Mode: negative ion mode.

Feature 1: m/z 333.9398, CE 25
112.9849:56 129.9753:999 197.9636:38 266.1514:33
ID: Reads as inorganic or metal-containing ion. A better scan would help confirm this. (p = 0.78). tR 19.5 min.

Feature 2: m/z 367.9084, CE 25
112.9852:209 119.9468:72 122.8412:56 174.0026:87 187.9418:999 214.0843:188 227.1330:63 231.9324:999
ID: Reads as inorganic or metal-containing ion. (p = 0.80). tR 19.5 min.

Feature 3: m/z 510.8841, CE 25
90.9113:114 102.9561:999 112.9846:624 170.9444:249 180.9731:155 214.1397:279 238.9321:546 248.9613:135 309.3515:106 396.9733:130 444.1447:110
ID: Reads as inorganic or metal-containing ion. (p = 0.80). tR 19.5 min.

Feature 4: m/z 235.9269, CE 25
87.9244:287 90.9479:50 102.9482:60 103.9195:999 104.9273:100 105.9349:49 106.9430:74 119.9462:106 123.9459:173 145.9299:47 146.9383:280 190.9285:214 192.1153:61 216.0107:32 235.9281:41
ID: Reads as inorganic or metal-containing ion. (p = 0.80). tR 19.5 min.

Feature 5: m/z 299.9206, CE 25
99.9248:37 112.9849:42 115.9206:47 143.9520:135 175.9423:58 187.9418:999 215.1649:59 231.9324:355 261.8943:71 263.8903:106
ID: Reads as inorganic or metal-containing ion. (p = 0.80). tR 19.5 min.

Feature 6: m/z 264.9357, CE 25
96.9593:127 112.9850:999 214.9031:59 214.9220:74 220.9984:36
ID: Reads as inorganic or metal-containing ion. (p = 0.80) The spectrum may be mixed. tR 19.5 min.

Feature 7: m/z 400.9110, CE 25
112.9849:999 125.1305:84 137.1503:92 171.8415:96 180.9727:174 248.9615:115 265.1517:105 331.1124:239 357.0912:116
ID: Reads as inorganic or metal-containing ion. (p = 0.80). tR 19.5 min.

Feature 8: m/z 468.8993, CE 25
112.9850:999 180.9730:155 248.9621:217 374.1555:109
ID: Reads as salt cluster ion (C7H3O10F6Na3K-). (p = 0.67). tR 19.5 min.

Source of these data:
Sample origin: Homo sapiens
Acquired on: ABI Sciex 6600 TripleTOF
Study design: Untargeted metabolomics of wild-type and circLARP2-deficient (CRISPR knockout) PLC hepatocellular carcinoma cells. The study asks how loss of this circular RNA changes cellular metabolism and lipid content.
Material: Cultured cells
Genotype: circLARP2 knockout
Strain: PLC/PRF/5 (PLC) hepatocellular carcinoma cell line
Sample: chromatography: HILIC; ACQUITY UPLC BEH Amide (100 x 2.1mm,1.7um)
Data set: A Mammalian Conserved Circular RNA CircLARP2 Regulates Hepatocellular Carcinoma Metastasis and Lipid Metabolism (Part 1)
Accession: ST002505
